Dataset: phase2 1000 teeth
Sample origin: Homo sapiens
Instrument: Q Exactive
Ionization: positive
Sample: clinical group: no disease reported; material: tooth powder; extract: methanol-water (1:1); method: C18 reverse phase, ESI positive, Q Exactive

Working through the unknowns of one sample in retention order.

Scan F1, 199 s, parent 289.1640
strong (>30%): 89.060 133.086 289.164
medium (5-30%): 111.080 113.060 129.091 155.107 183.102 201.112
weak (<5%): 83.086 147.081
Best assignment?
C14H25O6+; most likely C14H24O6 as [M+H]+. No structure assigned. A better scan would help confirm this. Confidence 0.81.
Annotated peaks: 289.164: C14H25O6+ precursor; 201.112: C10H17O4+ loss of C4H8O2; 183.102: C10H15O3+; 155.107: C9H15O2+; 133.086: C6H13O3+; 129.091: C7H13O2+; 113.060: C6H9O2+; 111.080: C7H11O+; 89.060: C4H9O2+; 83.086: C6H11+

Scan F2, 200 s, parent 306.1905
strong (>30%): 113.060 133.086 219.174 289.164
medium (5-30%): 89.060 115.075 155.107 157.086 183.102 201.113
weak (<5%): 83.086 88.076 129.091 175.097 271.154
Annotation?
C14H28NO6+; most likely C14H24O6 as [M+NH4]+. No structure assigned. Confidence 0.72.
Annotated peaks: 289.164: C14H25O6+ loss of NH3; 201.113: C10H17O4+; 157.086: C8H13O3+; 155.107: C9H15O2+; 133.086: C6H13O3+; 115.075: C6H11O2+; 113.060: C6H9O2+; 89.060: C4H9O2+
Ranked candidates for C14H24O6 [M+NH4]+: O=C1CCCCCCC(=O)OCCOCCOCCO1 (in silico): 0.09; 1,4,7,10,13,16-hexaoxacycloicos-18-yne, C1#CCOCCOCCOCCOCCOCCOC1: 0.05; CC1(C)C(=O)OCCOCCOCCOC(=O)C1(C)C (in silico): 0.04; none of these: 0.82

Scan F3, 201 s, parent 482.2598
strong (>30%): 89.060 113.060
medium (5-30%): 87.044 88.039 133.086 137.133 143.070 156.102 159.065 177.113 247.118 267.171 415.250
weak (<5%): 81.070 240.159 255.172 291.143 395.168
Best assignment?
Small ions: 159.065 C7H11O4+, 156.102 C8H14NO2+, 143.070 C7H11O3+, 137.133 C10H17+, 133.086 C6H13O3+, 113.060 C6H9O2+, 89.060 C4H9O2+, 88.039 C3H6NO2+, 87.044 C4H7O2+. Possible markers: 133.086 (polyethylene glycol unit), 89.060 (polyethylene glycol unit).

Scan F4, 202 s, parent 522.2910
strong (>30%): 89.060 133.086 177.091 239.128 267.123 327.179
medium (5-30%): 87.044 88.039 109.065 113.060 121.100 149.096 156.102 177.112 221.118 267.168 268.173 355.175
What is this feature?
Ion formula probably C24H44NO11+. Confidence 0.85.
Annotated peaks: 267.123: C14H19O5+; 239.128: C13H19O4+; 221.118: C13H17O3+; 177.112: C8H17O4+; 177.091: C11H13O2+; 156.102: C8H14NO2+; 149.096: C10H13O+; 133.086: C6H13O3+; 113.060: C6H9O2+; 109.065: C7H9O+; 89.060: C4H9O2+; 87.044: C4H7O2+

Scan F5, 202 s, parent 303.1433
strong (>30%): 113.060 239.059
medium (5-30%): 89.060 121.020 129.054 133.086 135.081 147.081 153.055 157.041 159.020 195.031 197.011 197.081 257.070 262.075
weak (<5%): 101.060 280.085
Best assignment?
Ion formula probably C14H23O7+. Confidence 0.58.
Annotated peaks: 197.081: C10H13O4+; 153.055: C8H9O3+; 147.081: C10H11O+; 135.081: C9H11O+; 133.086: C6H13O3+; 129.054: C6H9O3+; 113.060: C6H9O2+; 101.060: C5H9O2+; 89.060: C4H9O2+

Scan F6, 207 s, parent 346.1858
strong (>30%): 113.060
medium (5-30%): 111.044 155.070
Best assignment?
C16H28NO7+; most likely C16H24O7 as [M+NH4]+. No structure assigned. Confidence 0.86.
Annotated peaks: 155.070: C8H11O3+; 113.060: C6H9O2+; 111.044: C6H7O2+

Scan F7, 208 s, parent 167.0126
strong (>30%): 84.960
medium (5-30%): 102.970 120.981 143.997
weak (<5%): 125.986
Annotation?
Likely inorganic or metal-containing ion. Confidence 0.80.

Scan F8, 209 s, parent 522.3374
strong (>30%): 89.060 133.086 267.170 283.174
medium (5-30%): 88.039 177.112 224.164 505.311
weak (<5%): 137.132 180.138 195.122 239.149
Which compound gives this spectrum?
Ranked ion formulas (unconfirmed): C24H48N3O9+, score 0.79. Assuming C24H48N3O9+: assigned ions: 505.311 C24H45N2O9+, 283.174 C12H27O7+, 267.170 C14H23N2O3+, 224.164 C13H22NO2+, 177.112 C8H17O4+, 133.086 C6H13O3+, 89.060 C4H9O2+, 88.039 C3H6NO2+. Losses from the precursor: NH3 to 505.311.

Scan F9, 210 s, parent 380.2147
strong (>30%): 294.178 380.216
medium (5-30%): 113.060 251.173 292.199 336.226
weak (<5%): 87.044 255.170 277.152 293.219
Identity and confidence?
Ion formula probably C17H31N3NaO5+. Confidence 0.68.
Annotated peaks: 380.216: C17H31N3NaO5+ precursor; 336.226: C16H31N3NaO3+ loss of CO2; 294.178: C13H25N3NaO3+ loss of C4H6O2; 292.199: C14H27N3NaO2+ loss of C3H4O3; 255.170: C13H23N2O3+; 251.173: C12H24N2NaO2+; 113.060: C6H9O2+

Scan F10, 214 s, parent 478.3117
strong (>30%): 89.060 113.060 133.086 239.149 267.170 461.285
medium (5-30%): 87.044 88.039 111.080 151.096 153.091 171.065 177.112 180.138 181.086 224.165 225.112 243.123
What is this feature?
Ion formula probably C22H44N3O8+. This ion alone may not settle the call. Confidence 0.62.
Annotated peaks: 461.285: C22H41N2O8+ loss of NH3; 243.123: C12H19O5+; 239.149: C10H23O6+; 225.112: C12H17O4+; 224.165: C13H22NO2+; 181.086: C10H13O3+; 180.138: C11H18NO+; 177.112: C8H17O4+; 171.065: C8H11O4+; 153.091: C9H13O2+; 151.096: C6H15O4+; 133.086: C6H13O3+; 113.060: C6H9O2+; 111.080: C7H11O+; 89.060: C4H9O2+; 88.039: C3H6NO2+; 87.044: C4H7O2+

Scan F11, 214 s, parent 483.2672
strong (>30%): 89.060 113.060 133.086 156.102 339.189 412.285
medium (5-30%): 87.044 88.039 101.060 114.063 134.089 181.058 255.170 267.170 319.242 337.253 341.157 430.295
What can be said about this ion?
C22H40N2NaO8+; most likely C22H40N2O8 as [M+Na]+. No structure assigned. A better scan would help confirm this. Confidence 0.74.
Annotated peaks: 341.157: C15H26NaO7+; 339.189: C15H28N2NaO5+; 267.170: C14H23N2O3+; 255.170: C13H23N2O3+; 181.058: C6H10N2NaO3+; 156.102: C8H14NO2+; 133.086: C6H13O3+; 113.060: C6H9O2+; 101.060: C5H9O2+; 89.060: C4H9O2+; 88.039: C3H6NO2+; 87.044: C4H7O2+

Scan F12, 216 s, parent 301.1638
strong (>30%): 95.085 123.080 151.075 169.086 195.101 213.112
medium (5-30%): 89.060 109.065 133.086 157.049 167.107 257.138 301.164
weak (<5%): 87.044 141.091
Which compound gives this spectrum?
Ion formula probably C15H25O6+. This ion alone may not settle the call. Confidence 0.54.
Annotated peaks: 301.164: C15H25O6+ precursor; 257.138: C13H21O5+ loss of C2H4O; 213.112: C11H17O4+ loss of C4H8O2; 195.101: C11H15O3+; 169.086: C9H13O3+; 167.107: C10H15O2+; 157.049: C7H9O4+; 151.075: C9H11O2+; 133.086: C6H13O3+; 123.080: C8H11O+; 109.065: C7H9O+; 95.085: C7H11+; 89.060: C4H9O2+; 87.044: C4H7O2+

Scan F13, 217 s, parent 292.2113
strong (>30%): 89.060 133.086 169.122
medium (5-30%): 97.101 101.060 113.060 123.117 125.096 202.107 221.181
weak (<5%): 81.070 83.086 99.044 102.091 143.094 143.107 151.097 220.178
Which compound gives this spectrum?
Ion formula probably C14H30NO5+. Confidence 0.66.
Annotated peaks: 133.086: C6H13O3+; 125.096: C8H13O+; 123.117: C9H15+; 113.060: C6H9O2+; 101.060: C5H9O2+; 97.101: C7H13+; 89.060: C4H9O2+

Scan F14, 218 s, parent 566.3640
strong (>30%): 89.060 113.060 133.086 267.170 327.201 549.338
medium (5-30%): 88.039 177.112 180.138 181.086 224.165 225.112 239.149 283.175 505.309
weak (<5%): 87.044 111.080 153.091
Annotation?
Ranked ion formulas (unconfirmed): C26H52N3O10+, score 0.73. Assuming C26H52N3O10+: main product ions: 549.338 C26H49N2O10+, 327.201 C14H31O8+, 283.175 C12H27O7+, 267.170 C14H23N2O3+, 239.149 C10H23O6+, 225.112 C12H17O4+, 224.165 C13H22NO2+, 181.086 C10H13O3+, 180.138 C11H18NO+, 177.112 C8H17O4+, 153.091 C9H13O2+, 133.086 C6H13O3+, 113.060 C6H9O2+, 111.080 C7H11O+, 89.060 C4H9O2+, 88.039 C3H6NO2+, 87.044 C4H7O2+. Losses from the precursor: NH3 to 549.338.

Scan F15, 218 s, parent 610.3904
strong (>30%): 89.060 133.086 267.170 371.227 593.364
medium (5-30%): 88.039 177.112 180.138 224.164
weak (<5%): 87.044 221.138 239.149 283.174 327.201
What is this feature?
Ranked ion formulas (unconfirmed): C28H56N3O11+, score 0.73. Assuming C28H56N3O11+: fragments: 593.364 C28H53N2O11+, 371.227 C16H35O9+, 267.170 C14H23N2O3+, 224.164 C13H22NO2+, 180.138 C11H18NO+, 177.112 C8H17O4+, 133.086 C6H13O3+, 89.060 C4H9O2+, 88.039 C3H6NO2+. Losses from the precursor: NH3 to 593.364.

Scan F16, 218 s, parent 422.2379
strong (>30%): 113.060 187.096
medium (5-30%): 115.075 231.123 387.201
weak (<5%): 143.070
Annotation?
C19H36NO9+; most likely C19H32O9 as [M+NH4]+. No structure assigned. Confidence 0.78.
Annotated peaks: 387.201: C19H31O8+ loss of H2O + NH3; 231.123: C11H19O5+; 187.096: C9H15O4+; 115.075: C6H11O2+; 113.060: C6H9O2+

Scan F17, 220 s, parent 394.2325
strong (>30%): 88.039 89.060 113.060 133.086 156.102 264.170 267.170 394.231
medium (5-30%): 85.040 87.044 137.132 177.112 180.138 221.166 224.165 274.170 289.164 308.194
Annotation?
Ranked ion formulas (unconfirmed): C20H32N3O5+, score 0.24. Small ions: 156.102 C8H14NO2+, 137.132 C10H17+, 133.086 C6H13O3+, 113.060 C6H9O2+, 89.060 C4H9O2+, 88.039 C3H6NO2+, 87.044 C4H7O2+, 85.040 C3H5N2O+. Possible markers: 133.086 (polyethylene glycol unit), 89.060 (polyethylene glycol unit).

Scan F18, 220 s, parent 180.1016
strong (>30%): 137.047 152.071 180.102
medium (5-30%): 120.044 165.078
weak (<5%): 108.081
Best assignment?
[M+H]+ of C10H13NO2; best candidate, uncertain: ethyl 4-(methylamino)benzoate, CCOC(=O)c1ccc(NC)cc1. Likely class: Benzene and substituted derivatives. Confidence 0.54.
Annotated peaks: 180.102: C10H14NO2+ precursor; 165.078: C9H11NO2+•; 152.071: C8H10NO2+ loss of C2H4; 137.047: C7H7NO2+•; 120.044: C7H6NO+ loss of C3H8O
Ranked candidates for C10H13NO2 [M+H]+: ethyl 4-(methylamino)benzoate, CCOC(=O)c1ccc(NC)cc1: 0.54; none of these: 0.46

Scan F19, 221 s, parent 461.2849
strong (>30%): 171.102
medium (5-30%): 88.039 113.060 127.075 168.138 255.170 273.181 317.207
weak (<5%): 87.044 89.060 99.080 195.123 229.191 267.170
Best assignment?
C22H41N2O8+; most likely C22H40N2O8 as [M+H]+. No structure assigned. Confidence 0.84.
Annotated peaks: 317.207: C15H29N2O5+; 273.181: C13H25N2O4+; 255.170: C13H23N2O3+; 171.102: C9H15O3+; 168.138: C10H18NO+; 127.075: C7H11O2+; 113.060: C6H9O2+; 88.039: C3H6NO2+

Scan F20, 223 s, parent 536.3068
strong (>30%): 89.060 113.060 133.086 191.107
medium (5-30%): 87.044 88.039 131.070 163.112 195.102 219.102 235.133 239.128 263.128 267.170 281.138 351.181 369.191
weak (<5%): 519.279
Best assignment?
Small ions: 163.112 C11H15O+, 133.086 C6H13O3+, 131.070 C6H11O3+, 113.060 C6H9O2+, 89.060 C4H9O2+, 88.039 C3H6NO2+, 87.044 C4H7O2+. Possible markers: 133.086 (polyethylene glycol unit), 89.060 (polyethylene glycol unit).

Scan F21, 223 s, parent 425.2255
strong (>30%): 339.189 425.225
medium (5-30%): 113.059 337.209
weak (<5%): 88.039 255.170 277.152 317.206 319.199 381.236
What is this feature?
C19H34N2NaO7+; most likely C19H34N2O7 as [M+Na]+. No structure assigned. Likely class: Carboxylic acids and derivatives. Confidence 0.88.
Annotated peaks: 425.225: C19H34N2NaO7+ precursor; 381.236: C18H34N2NaO5+ loss of CO2; 339.189: C15H28N2NaO5+ loss of C4H6O2; 337.209: C16H30N2NaO4+ loss of C3H4O3; 277.152: C13H22N2NaO3+; 113.059: C6H9O2+
Ranked candidates for C19H34N2O7 [M+Na]+: C=C(C)C(=O)OCCOC(=O)NCC(C)(C)CC(C)CCNC(=O)OCCO: 0.11; C=C(C)C(=O)OCCOC(=O)NCCC(C)CC(C)(C)CNC(=O)OCCO: 0.09; C=C(C)C(=O)OCCOC(=O)NCC(C)CC(C)(C)CCNC(=O)OCCO (in silico): 0.07; C=C(C)C(=O)OCCOC(=O)NCCC(C)(C)CC(C)CNC(=O)OCCO (in silico): 0.06; none of these: 0.67

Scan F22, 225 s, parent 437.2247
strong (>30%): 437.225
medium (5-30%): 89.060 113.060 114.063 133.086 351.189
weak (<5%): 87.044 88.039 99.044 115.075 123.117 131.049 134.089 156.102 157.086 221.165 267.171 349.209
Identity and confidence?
Ion formula probably C20H34N2NaO7+. This ion alone may not settle the call. Confidence 0.79.
Annotated peaks: 437.225: C20H34N2NaO7+ precursor; 351.189: C16H28N2NaO5+ loss of C4H6O2; 349.209: C17H30N2NaO4+ loss of C3H4O3; 267.171: C14H23N2O3+; 221.165: C13H21N2O+; 157.086: C8H13O3+; 156.102: C8H14NO2+; 133.086: C6H13O3+; 131.049: C9H7O+; 123.117: C9H15+; 115.075: C6H11O2+; 113.060: C6H9O2+; 99.044: C5H7O2+; 89.060: C4H9O2+; 88.039: C3H6NO2+; 87.044: C4H7O2+

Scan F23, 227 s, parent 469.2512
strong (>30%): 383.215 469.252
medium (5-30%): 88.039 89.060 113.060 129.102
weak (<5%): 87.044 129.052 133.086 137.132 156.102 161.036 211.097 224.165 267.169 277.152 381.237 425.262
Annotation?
C21H38N2NaO8+; most likely C21H38N2O8 as [M+Na]+. No structure assigned. Likely class: Carboxylic acids and derivatives. Confidence 0.86.
Annotated peaks: 469.252: C21H38N2NaO8+ precursor; 425.262: C20H38N2NaO6+ loss of CO2; 383.215: C17H32N2NaO6+ loss of C4H6O2; 277.152: C13H22N2NaO3+; 211.097: C11H15O4+; 156.102: C8H14NO2+; 137.132: C10H17+; 133.086: C6H13O3+; 129.102: C6H13N2O+; 129.052: C4H10NaO3+; 113.060: C6H9O2+; 89.060: C4H9O2+; 88.039: C3H6NO2+

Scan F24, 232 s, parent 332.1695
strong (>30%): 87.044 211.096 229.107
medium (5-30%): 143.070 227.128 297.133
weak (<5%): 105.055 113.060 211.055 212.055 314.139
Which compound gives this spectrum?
C15H26NO7+; most likely C15H22O7 as [M+NH4]+. No structure assigned. Confidence 0.86.
Annotated peaks: 297.133: C15H21O6+ loss of H2O + NH3; 229.107: C11H17O5+; 227.128: C12H19O4+; 211.096: C11H15O4+; 143.070: C7H11O3+; 87.044: C4H7O2+

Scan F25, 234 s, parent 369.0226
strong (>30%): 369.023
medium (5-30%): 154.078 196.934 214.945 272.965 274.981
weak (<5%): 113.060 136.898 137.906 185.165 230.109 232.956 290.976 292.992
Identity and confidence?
Likely inorganic or metal-containing ion. Confidence 0.80.
